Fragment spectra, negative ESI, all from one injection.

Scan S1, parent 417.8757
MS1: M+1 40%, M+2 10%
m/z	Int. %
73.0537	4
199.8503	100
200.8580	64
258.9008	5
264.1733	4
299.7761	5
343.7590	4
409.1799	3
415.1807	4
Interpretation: Reads as inorganic or metal-containing ion. Eluted at 39.4 min. Energy setting: 21.5.

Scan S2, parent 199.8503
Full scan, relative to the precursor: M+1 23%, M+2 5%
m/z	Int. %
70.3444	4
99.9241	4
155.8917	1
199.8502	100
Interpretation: Reads as inorganic or metal-containing ion. A better scan would help confirm this. Eluted at 39.4 min. Energy setting: 21.5.

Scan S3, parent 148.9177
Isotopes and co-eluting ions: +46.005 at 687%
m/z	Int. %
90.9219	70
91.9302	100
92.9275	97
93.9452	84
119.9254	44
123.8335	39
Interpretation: Reads as inorganic or metal-containing ion. Eluted at 39.4 min. Energy setting: 21.5.

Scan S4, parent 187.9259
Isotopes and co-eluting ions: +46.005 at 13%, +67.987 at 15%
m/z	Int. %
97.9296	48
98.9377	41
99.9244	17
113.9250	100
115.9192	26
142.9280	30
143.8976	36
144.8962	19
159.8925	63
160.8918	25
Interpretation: Reads as inorganic or metal-containing ion. Eluted at 39.5 min. Energy setting: 21.5.

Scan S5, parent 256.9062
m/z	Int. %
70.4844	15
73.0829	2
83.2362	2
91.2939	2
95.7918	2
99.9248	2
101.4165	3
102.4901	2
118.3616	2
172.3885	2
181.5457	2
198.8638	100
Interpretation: Reads as inorganic or metal-containing ion. A better scan would help confirm this. Eluted at 39.4 min. Energy setting: 21.5.

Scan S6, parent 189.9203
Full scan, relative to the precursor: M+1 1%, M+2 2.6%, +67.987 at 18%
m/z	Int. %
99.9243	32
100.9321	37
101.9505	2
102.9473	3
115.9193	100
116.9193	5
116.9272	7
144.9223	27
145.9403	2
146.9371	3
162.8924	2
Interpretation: Reads as inorganic or metal-containing ion. Eluted at 39.5 min. Energy setting: 21.5.

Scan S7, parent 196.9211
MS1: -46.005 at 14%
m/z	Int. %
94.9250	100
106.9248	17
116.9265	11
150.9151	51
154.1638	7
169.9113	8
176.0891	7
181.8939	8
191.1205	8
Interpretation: Reads as inorganic or metal-containing ion. A better scan would help confirm this. Eluted at 39.4 min. Energy setting: 21.5.

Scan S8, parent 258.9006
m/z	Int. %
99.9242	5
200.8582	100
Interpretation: Reads as inorganic or metal-containing ion. A better scan would help confirm this. Eluted at 39.5 min. Energy setting: 21.5.

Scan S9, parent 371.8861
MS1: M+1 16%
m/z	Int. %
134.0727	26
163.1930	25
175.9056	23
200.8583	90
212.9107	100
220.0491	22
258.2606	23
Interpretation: Reads as inorganic or metal-containing ion. A better scan would help confirm this. Eluted at 39.5 min. Energy setting: 21.5.

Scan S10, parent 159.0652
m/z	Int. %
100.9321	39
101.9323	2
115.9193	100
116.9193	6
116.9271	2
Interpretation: Reads as inorganic or metal-containing ion. The spectrum may be mixed. Eluted at 39.4 min. Energy setting: 21.5.

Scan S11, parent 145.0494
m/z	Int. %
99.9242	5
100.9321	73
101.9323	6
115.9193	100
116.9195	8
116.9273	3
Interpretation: Reads as inorganic or metal-containing ion. The spectrum may be mixed. Eluted at 39.5 min. Energy setting: 21.5.

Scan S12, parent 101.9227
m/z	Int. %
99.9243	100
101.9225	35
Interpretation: Reads as inorganic or metal-containing ion. A better scan would help confirm this. The spectrum may be mixed. Eluted at 39.4 min. Energy setting: 21.5.

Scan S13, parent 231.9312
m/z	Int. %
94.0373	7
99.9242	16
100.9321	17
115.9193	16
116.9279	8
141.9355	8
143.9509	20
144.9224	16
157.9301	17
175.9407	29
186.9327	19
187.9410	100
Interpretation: Reads as inorganic or metal-containing ion. Eluted at 39.5 min. Energy setting: 21.5.

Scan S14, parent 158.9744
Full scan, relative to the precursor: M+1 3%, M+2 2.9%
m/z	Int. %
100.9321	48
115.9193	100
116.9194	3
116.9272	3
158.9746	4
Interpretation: Reads as inorganic or metal-containing ion. Eluted at 39.4 min. Energy setting: 21.5.

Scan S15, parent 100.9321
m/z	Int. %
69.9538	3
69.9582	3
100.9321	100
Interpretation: Reads as inorganic or metal-containing ion. Eluted at 39.5 min. Energy setting: 21.5.

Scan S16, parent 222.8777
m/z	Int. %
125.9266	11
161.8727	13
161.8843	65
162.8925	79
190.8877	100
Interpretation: Reads as inorganic or metal-containing ion. Eluted at 39.5 min. Energy setting: 21.5.

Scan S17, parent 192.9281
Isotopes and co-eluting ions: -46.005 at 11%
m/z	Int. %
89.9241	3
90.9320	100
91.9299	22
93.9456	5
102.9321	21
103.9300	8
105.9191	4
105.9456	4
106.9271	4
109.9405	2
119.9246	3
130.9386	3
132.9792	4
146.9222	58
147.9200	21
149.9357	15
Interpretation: Reads as inorganic or metal-containing ion. Eluted at 39.5 min. Energy setting: 21.5.

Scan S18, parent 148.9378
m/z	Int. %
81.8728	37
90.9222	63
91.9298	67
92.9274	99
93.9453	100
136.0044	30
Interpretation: Reads as inorganic or metal-containing ion. The spectrum may be mixed. Eluted at 39.5 min. Energy setting: 21.5.

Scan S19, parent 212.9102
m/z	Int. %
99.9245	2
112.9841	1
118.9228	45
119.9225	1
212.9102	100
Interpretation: Reads as inorganic or metal-containing ion. Eluted at 39.5 min. Energy setting: 21.5.

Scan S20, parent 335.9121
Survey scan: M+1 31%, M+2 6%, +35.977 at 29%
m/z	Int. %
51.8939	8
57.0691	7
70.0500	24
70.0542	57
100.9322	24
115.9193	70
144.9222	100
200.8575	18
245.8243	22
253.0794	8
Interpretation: Reads as inorganic or metal-containing ion. Eluted at 39.4 min. Energy setting: 21.5.

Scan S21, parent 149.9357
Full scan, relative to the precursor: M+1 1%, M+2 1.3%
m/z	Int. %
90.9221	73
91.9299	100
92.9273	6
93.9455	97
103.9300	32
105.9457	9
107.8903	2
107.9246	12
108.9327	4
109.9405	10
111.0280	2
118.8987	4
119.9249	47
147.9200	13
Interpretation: Reads as inorganic or metal-containing ion. Eluted at 39.5 min. Energy setting: 21.5.

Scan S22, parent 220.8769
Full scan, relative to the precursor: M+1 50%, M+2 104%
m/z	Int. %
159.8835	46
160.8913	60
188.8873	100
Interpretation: Reads as inorganic or metal-containing ion. Eluted at 39.5 min. Energy setting: 21.5.

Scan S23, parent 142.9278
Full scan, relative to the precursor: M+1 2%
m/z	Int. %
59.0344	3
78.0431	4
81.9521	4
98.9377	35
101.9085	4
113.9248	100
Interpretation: Reads as inorganic or metal-containing ion. Eluted at 39.5 min. Energy setting: 21.5.

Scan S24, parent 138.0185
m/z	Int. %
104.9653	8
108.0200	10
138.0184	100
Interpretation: Reads as inorganic or metal-containing ion. A better scan would help confirm this. Eluted at 39.4 min. Energy setting: 21.5.

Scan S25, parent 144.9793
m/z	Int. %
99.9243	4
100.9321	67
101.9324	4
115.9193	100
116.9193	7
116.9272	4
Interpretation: Reads as inorganic or metal-containing ion. The spectrum may be mixed. Eluted at 39.4 min. Energy setting: 21.5.

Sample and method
Organism or sample type: Solanum lycopersicum
Acquired on: Thermo Q Exactive Plus Orbitrap
Sample: strain: Moneymaker; method: C30 reversed phase, negative mode; treatment: control (no waterlogging); material: roots; extract: isopropanol/chloroform/methanol lipid extraction; chromatography: Reversed phase; Thermo Accucore C30 (150 x 2.1mm,2.6um)
Title: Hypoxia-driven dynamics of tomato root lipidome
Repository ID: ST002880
